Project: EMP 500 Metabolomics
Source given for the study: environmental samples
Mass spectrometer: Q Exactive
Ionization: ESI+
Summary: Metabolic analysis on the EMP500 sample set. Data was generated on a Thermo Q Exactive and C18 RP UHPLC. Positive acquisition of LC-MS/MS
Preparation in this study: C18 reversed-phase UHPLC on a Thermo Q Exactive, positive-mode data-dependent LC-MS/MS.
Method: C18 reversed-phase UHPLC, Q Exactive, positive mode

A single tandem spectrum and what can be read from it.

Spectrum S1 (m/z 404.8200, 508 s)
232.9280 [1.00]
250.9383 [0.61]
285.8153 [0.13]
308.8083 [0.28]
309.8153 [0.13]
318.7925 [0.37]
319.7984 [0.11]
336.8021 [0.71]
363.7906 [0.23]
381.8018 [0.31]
Reads as inorganic or metal-containing ion. (p = 0.80)
